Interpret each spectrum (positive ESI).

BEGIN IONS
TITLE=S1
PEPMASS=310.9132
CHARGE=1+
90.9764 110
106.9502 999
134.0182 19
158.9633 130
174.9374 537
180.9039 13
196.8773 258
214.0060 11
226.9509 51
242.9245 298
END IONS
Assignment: Likely inorganic or metal-containing ion.

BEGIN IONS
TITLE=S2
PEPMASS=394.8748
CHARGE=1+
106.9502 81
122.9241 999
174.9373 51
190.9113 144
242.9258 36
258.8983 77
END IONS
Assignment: Likely inorganic or metal-containing ion.

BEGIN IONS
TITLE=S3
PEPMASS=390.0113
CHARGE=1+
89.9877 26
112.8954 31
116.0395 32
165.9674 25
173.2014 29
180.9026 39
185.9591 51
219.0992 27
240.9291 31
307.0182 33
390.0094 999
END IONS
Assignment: Likely inorganic or metal-containing ion.

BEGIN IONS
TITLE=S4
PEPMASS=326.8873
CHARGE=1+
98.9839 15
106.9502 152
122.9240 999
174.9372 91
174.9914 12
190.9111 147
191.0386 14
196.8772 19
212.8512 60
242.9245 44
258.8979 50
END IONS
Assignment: Likely inorganic or metal-containing ion.

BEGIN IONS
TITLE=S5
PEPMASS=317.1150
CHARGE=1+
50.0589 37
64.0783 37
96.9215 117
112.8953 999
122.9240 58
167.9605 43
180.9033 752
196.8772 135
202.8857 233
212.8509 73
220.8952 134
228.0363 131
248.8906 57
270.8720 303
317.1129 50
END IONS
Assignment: The ion is C16H22KO4+. This ion alone may not settle the call. Much of the strong signal is not assigned to this ion.

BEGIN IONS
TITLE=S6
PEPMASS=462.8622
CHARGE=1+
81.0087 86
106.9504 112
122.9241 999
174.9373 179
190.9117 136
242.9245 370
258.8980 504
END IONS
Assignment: Likely inorganic or metal-containing ion.

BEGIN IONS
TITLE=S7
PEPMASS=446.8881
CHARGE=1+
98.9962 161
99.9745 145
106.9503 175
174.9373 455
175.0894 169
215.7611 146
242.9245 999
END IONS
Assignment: Likely inorganic or metal-containing ion.

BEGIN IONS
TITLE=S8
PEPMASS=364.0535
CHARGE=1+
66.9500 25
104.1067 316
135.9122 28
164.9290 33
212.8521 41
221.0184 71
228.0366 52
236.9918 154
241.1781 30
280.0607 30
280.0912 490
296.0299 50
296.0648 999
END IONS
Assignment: Best ion formula, uncertain: C9H21KNNaO8P+. This ion alone may not settle the call.
Fragment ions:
m/z 104.1067 C5H14NO+
m/z 236.9918 C5H11KO6P+
m/z 280.0912 C8H20NNaO6P+
m/z 296.0299 C7H16KNO7P+
m/z 296.0648 C8H20KNO6P+

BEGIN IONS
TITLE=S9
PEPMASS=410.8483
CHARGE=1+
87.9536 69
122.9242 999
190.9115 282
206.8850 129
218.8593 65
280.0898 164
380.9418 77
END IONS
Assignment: Likely inorganic or metal-containing ion.

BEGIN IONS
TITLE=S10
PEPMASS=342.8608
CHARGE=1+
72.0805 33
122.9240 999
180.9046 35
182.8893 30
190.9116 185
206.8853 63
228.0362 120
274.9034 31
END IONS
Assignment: Likely inorganic or metal-containing ion.

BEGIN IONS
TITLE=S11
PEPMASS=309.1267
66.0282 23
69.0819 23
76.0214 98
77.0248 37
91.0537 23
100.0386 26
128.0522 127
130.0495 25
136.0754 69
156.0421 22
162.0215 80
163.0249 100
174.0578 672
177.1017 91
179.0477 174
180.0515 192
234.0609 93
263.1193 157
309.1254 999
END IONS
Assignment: [M+H]+ of C15H20N2O3S, probably benzylpenilloic acid, CC1(C)SC(CNC(=O)Cc2ccccc2)NC1C(=O)O. Likely class: Carboxylic acids and derivatives.
Possible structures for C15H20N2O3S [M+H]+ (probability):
0.75 benzylpenilloic acid, CC1(C)SC(CNC(=O)Cc2ccccc2)NC1C(=O)O
0.25 other
Fragment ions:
m/z 76.0214 C2H6NS+
m/z 128.0522 C6H10NS+
m/z 136.0754 C8H10NO+ (*NC(=O)Cc1ccccc1)
m/z 162.0215 C5H8NO3S+
m/z 163.0249 C8H5NO3+•
m/z 174.0578 C7H12NO2S+ (*CC1NC(C(=O)O)C(C)(C)S1)
m/z 177.1017 C10H13N2O+
m/z 180.0515 C8H8N2O3+•
m/z 263.1193 C14H19N2OS+
m/z 309.1254 precursor

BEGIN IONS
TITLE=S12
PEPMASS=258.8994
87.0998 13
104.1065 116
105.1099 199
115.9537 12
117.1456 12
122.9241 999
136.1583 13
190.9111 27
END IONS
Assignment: Likely salt cluster ion: C3H3O6Na2K2+.

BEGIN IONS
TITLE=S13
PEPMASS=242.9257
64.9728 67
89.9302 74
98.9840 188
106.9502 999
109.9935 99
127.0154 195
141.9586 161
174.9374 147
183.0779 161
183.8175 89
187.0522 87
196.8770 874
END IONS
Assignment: Likely inorganic or metal-containing ion.

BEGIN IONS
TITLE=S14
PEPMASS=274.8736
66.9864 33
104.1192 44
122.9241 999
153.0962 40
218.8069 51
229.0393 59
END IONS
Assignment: Likely inorganic or metal-containing ion.

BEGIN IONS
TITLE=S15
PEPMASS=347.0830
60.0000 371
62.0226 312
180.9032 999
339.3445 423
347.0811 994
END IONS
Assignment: Best ion formula, uncertain: C15H20KN2O3S+. This ion alone may not settle the call.

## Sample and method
Sample origin: Homo sapiens
MS platform: Thermo Q Exactive Orbitrap
This injection: strain: CWR22res; material: prostate cancer cells; extract: butanol-methanol 1:1; genotype: THEM6 overexpression; chromatography: Reversed phase; Acquity CSH C18 (100 x 2.1mm, 1.7um); condition: CWR22res_T6_OE
Dataset: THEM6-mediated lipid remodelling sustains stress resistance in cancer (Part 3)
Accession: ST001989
